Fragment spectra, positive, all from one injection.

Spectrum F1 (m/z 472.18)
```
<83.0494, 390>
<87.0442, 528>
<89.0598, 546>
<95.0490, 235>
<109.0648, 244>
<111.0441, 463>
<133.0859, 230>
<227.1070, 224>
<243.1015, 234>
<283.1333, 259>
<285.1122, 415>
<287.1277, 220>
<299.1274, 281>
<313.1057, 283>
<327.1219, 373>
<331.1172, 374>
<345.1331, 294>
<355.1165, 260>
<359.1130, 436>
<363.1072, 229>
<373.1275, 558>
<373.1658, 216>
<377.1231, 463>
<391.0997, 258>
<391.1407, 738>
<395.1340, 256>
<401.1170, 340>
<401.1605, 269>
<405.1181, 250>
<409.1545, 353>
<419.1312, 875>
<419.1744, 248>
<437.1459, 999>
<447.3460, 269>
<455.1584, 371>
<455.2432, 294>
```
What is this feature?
Low-mass fragments fit 133.0859 C6H13O3+, 111.0441 C6H7O2+, 109.0648 C7H9O+, 95.0490 C6H7O+, 89.0598 C4H9O2+, 87.0442 C4H7O2+, 83.0494 C5H7O+. No formula scored well. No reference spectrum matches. Retention 238 s.

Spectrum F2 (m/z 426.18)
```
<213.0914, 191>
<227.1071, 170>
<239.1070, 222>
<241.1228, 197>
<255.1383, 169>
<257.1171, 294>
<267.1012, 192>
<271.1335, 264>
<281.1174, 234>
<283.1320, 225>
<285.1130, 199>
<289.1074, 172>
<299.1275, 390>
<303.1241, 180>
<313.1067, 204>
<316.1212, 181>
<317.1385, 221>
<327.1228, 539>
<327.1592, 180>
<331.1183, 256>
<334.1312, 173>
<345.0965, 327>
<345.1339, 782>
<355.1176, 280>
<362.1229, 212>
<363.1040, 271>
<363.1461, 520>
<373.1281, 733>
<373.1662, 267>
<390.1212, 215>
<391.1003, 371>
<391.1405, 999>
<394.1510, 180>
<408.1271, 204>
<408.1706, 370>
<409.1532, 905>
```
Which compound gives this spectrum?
No formula scored well. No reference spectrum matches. Retention 238 s.

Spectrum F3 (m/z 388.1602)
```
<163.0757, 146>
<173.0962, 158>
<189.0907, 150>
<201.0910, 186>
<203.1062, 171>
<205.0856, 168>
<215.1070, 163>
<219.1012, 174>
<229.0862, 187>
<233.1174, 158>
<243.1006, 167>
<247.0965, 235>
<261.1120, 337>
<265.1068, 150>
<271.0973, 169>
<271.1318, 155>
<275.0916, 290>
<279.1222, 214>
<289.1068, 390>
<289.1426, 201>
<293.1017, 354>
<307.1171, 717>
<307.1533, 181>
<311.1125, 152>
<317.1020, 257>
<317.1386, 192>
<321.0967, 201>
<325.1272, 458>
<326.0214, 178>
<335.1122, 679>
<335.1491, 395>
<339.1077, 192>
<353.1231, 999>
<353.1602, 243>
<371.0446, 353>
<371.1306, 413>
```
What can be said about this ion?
No formula scored well. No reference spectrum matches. Retention 240 s.

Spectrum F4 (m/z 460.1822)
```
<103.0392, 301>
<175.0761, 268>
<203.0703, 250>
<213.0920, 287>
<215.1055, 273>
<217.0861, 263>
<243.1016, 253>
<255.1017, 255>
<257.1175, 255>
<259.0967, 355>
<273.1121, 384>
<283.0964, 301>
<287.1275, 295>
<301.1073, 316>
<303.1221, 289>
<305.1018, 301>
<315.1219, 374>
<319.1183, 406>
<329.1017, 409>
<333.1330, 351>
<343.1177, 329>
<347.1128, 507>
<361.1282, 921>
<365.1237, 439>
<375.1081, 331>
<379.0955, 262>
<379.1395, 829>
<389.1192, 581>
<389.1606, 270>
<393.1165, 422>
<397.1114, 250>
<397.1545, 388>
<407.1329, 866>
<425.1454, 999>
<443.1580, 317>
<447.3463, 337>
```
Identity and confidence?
Low-mass fragments fit 103.0392 C4H7O3+. No formula scored well. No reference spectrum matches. Retention 241 s.

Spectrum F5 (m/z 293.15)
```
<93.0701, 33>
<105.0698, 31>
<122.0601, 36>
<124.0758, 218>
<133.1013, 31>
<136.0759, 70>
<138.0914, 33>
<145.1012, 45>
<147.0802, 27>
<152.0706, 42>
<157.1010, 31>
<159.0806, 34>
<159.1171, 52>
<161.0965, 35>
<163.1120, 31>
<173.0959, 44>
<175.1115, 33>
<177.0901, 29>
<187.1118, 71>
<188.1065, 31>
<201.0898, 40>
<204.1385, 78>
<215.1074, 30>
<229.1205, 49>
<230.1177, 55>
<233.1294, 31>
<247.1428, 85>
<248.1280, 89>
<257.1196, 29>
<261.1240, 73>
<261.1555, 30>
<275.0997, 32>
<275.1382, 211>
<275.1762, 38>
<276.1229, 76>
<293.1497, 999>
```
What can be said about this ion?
Low-mass fragments fit 163.1120 C11H15O+, 159.1171 C12H15+, 157.1010 C12H13+, 152.0706 C8H10NO2+, 145.1012 C11H13+, 138.0914 C8H12NO+, 136.0759 C8H10NO+, 133.1013 C10H13+, 124.0758 C7H10NO+, 122.0601 C7H8NO+, 105.0698 C8H9+, 93.0701 C7H9+. No formula scored well. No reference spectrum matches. Retention 241 s.

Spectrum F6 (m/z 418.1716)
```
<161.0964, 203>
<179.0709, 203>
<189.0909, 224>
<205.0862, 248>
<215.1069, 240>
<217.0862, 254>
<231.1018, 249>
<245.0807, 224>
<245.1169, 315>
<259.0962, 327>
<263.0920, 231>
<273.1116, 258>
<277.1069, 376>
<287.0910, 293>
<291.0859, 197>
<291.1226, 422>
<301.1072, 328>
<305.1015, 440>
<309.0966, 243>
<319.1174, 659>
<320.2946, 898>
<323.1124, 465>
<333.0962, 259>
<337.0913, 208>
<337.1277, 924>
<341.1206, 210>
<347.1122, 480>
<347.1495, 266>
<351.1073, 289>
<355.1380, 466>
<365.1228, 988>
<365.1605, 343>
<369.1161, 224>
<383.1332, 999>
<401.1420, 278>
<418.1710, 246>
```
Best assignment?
No formula scored well. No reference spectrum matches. Retention 242 s.

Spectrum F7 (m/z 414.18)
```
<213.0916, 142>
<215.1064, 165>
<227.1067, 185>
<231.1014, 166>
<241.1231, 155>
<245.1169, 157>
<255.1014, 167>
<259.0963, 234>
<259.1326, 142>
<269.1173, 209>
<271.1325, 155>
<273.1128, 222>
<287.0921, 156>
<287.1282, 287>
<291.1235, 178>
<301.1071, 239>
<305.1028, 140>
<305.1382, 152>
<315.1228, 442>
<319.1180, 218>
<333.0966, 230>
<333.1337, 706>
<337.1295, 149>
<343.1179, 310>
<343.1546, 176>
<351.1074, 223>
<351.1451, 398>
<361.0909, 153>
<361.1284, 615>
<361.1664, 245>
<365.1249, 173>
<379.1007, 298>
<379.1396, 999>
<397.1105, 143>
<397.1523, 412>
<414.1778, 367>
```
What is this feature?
Reads as metal adduct ion. Retention 242 s.

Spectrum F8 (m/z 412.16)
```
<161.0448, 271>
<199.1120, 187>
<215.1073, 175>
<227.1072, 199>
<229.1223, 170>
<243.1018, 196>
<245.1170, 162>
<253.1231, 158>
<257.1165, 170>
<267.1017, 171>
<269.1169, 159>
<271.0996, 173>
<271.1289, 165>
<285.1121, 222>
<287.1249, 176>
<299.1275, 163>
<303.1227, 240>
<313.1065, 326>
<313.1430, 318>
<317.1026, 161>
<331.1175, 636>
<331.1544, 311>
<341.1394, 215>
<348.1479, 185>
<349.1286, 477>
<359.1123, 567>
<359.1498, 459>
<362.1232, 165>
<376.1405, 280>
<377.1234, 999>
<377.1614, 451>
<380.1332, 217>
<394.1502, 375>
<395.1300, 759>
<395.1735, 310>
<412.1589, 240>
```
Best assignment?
Low-mass fragments fit 161.0448 C6H9O5+. No formula scored well. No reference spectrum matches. Retention 243 s.

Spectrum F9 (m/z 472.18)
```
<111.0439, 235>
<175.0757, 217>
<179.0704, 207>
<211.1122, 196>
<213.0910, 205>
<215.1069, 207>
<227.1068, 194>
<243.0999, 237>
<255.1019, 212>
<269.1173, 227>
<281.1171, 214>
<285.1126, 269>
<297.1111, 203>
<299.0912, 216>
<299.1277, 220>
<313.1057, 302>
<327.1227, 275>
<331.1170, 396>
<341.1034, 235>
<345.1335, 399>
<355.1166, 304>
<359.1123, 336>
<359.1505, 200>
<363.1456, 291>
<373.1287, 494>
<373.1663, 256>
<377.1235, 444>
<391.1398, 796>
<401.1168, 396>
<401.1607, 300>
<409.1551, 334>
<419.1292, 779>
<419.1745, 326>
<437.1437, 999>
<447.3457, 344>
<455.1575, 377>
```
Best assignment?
Low-mass fragments fit 111.0439 C6H7O2+. No formula scored well. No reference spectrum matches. Retention 244 s.

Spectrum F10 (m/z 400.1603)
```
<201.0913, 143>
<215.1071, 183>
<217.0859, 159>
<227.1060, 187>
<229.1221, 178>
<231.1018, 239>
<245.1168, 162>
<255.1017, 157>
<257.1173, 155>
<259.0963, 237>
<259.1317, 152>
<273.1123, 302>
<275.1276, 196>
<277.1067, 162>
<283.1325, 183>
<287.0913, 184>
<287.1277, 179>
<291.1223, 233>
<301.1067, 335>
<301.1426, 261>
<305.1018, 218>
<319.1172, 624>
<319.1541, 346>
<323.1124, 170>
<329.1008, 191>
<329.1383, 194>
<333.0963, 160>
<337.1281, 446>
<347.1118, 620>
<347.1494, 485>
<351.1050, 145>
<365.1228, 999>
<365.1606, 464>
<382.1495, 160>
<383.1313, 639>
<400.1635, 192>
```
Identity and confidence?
No formula scored well. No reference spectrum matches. Retention 246 s.

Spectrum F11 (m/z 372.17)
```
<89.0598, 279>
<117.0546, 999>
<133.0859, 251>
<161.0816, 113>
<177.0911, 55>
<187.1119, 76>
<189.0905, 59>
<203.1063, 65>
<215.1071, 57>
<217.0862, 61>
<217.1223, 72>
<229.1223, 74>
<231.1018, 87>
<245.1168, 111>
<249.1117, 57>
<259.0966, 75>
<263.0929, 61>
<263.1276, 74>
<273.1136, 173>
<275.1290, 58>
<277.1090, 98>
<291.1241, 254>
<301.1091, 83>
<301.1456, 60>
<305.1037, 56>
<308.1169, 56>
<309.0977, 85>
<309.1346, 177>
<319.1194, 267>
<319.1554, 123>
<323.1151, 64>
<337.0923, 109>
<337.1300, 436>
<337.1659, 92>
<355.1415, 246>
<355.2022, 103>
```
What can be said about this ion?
Likely calcium adduct ion: CaC16H30NO6+. This scan alone may not settle the call. Retention 246 s.

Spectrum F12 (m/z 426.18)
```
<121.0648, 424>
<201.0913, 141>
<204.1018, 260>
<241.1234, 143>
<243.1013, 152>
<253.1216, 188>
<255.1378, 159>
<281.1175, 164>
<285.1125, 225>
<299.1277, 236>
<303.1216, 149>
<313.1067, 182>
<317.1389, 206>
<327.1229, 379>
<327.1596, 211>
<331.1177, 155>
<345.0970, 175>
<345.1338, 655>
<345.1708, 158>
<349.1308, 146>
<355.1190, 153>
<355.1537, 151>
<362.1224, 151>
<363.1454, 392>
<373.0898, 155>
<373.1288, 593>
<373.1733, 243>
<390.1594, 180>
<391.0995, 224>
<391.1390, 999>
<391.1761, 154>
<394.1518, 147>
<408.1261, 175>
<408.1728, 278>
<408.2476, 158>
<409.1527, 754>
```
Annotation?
Low-mass fragments fit 121.0648 C8H9O+. No formula scored well. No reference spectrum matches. Retention 247 s.

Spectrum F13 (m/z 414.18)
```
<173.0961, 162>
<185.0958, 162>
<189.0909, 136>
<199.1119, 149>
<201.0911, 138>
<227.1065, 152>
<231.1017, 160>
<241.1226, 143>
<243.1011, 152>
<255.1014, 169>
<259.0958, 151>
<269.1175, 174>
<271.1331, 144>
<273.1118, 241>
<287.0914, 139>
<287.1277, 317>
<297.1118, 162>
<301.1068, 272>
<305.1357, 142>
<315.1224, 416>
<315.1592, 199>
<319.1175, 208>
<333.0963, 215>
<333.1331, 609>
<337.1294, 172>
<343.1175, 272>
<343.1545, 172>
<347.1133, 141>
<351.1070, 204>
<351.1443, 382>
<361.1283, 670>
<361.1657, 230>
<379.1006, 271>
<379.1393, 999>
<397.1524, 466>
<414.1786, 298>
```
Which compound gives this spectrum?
Reads as metal adduct ion. Retention 248 s.

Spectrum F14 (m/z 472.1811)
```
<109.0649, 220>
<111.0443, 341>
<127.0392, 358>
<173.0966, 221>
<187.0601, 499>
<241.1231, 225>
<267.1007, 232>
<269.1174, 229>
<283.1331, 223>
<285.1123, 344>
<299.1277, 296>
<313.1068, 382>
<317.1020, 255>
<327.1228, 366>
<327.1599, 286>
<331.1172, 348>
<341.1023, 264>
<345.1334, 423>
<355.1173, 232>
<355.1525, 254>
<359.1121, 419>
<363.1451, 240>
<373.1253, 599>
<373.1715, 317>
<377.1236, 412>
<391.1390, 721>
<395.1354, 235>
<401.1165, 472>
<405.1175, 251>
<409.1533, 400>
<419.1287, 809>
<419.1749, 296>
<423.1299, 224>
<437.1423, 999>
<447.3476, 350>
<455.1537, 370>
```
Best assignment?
Low-mass fragments fit 127.0392 C6H7O3+, 111.0443 C6H7O2+, 109.0649 C7H9O+. No formula scored well. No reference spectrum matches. Retention 251 s.

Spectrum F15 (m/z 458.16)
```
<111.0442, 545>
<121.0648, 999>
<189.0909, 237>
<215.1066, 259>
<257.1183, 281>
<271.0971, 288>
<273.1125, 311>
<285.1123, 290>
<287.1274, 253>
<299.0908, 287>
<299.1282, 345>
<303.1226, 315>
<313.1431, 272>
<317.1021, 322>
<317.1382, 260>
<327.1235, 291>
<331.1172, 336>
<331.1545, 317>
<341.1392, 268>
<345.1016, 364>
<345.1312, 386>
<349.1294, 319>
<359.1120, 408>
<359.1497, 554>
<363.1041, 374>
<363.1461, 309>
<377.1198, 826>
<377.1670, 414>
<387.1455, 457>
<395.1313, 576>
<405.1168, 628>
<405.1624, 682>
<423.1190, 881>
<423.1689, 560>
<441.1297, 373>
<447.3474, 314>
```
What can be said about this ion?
Reads as metal adduct ion. Retention 251 s.

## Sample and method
Source given for the study: environmental samples
Mass spectrometer: Q Exactive
Preparation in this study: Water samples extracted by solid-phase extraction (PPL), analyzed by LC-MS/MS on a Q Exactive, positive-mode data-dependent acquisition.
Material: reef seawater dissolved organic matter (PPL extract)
Setting: coral reef, Moorea
Extract: solid-phase extraction (PPL)
Title: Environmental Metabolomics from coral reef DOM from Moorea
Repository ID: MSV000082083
